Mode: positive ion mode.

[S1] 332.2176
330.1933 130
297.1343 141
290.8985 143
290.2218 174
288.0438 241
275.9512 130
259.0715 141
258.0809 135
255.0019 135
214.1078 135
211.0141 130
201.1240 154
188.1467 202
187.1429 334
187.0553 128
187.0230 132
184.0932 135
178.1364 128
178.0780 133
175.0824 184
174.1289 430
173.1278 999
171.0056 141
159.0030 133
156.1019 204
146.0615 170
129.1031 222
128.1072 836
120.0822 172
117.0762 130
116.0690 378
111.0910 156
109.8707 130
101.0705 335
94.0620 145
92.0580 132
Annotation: Ion C15H30N3O5+, likely [M+H]+ of C15H29N3O5; structure open. This scan alone may not settle the call. Retention time: 2.2 min.
Structure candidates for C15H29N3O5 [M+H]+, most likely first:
- Thr-Val-Ile, CCC(C)C(NC(=O)C(NC(=O)C(N)C(C)O)C(C)C)C(=O)O (0.17)
- Thr-Val-Leu, CC(C)CC(NC(=O)C(NC(=O)C(N)C(C)O)C(C)C)C(=O)O (0.16)
- not listed (0.67)

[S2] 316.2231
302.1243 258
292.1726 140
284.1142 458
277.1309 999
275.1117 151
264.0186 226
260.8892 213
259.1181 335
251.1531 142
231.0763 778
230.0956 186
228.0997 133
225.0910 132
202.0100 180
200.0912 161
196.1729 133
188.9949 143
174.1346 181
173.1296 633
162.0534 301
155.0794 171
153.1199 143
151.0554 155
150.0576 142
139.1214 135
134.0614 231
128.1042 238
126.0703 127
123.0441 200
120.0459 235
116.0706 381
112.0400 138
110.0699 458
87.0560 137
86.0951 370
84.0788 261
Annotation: Fragments with one fitting formula: 116.0706 C5H10NO2+, 112.0400 C5H6NO2+, 87.0560 C3H7N2O+, 86.0951 C5H12N+. Often a marker: 86.0951 (leucine or isoleucine immonium); isomers are possible. Retention time: 1.9 min.

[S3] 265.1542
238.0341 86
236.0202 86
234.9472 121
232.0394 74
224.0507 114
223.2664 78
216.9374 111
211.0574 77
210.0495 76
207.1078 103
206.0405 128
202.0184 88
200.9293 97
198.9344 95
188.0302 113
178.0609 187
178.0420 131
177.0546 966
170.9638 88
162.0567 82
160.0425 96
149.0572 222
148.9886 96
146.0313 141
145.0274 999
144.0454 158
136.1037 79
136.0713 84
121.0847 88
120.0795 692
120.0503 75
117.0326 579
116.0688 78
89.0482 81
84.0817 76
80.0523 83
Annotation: Assigned ions: 177.0546 C10H9O3+, 145.0274 C9H5O2+. Ion C14H21N2O3+, likely [M+H]+ of C14H20N2O3; structure open. Retention time: 1.9 min.
Structure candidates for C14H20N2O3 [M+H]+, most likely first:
- Feruloylputrescine, COc1cc(C=CC(=O)NCCCCN)ccc1O (0.41)
- COc1ccc(C=CC(=O)NCCCCN)cc1O (0.21)
- not listed (0.38)

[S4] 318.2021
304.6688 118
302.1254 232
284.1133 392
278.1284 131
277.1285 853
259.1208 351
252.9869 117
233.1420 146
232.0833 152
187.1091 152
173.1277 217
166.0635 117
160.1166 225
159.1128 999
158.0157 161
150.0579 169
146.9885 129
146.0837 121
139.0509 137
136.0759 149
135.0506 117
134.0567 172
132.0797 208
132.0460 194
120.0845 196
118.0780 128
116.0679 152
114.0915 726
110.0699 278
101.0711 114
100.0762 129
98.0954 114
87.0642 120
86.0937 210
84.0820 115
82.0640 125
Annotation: Ion formula probably C14H28N3O5+. This scan alone may not settle the call. Retention time: 2.1 min.

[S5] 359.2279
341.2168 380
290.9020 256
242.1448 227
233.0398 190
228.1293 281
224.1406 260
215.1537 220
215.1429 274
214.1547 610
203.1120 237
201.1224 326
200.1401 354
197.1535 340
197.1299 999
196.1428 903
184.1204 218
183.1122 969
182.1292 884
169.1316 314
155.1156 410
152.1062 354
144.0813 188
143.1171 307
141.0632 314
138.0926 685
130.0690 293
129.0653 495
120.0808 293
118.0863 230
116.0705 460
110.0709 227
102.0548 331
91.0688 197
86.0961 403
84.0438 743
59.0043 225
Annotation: Mass differences fit H2O to 341.2168. Ion C16H31N4O5+, likely [M+H]+ of C16H30N4O5; structure open. This scan alone may not settle the call. Retention time: 2.2 min.
Structure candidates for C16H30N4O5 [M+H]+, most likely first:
- Gln-Leu-Val, CC(C)CC(NC(=O)C(N)CCC(N)=O)C(=O)NC(C(=O)O)C(C)C (0.12)
- Gln-Ile-Val, CCC(C)C(NC(=O)C(N)CCC(N)=O)C(=O)NC(C(=O)O)C(C)C (0.03)
- not listed (0.85)

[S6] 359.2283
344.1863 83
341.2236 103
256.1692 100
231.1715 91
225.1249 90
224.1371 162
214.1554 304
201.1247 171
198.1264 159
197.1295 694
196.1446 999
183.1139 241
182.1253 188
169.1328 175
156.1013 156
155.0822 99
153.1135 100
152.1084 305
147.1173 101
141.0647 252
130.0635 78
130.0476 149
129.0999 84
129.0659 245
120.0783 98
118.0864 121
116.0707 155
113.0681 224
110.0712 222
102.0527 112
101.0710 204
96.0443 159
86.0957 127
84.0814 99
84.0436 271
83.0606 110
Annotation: [M+H]+ of C16H30N4O5; a weak lead is Gln-Leu-Val, CC(C)CC(NC(=O)C(N)CCC(N)=O)C(=O)NC(C(=O)O)C(C)C or something close to it. Retention time: 2.3 min.
Structure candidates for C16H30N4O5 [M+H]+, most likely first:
- Gln-Leu-Val, CC(C)CC(NC(=O)C(N)CCC(N)=O)C(=O)NC(C(=O)O)C(C)C (0.14)
- Gln-Ile-Val, CCC(C)C(NC(=O)C(N)CCC(N)=O)C(=O)NC(C(=O)O)C(C)C (0.04)
- not listed (0.82)

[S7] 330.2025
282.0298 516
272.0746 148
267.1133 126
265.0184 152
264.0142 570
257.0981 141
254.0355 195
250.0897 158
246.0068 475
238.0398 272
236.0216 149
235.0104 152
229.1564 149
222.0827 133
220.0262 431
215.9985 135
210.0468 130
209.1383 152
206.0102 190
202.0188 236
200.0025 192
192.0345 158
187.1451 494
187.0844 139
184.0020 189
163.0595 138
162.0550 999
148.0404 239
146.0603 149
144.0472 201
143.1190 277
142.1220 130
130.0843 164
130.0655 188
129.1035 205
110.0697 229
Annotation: Ion formula probably C15H28N3O5+. The call may need more than this one scan. Much of the strong signal is not assigned to this ion. Retention time: 1.8 min.

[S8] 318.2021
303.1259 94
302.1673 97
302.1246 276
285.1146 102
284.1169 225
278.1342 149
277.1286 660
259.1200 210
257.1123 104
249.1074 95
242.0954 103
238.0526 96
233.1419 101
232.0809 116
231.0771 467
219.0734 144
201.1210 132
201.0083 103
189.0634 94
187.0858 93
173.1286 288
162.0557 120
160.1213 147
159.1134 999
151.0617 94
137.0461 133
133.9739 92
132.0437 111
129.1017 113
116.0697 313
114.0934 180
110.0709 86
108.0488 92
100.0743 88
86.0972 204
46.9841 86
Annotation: Ion formula probably C14H28N3O5+. This scan alone may not settle the call. Much of the strong signal is not assigned to this ion. Retention time: 2.1 min.

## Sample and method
Sample origin: Mus musculus
Instrument: maXis
Treatment: pHMO in drinking water
Method: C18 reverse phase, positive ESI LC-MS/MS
Time: day after treatment: d13
Treatment stage: Post-treatment
Material: feces
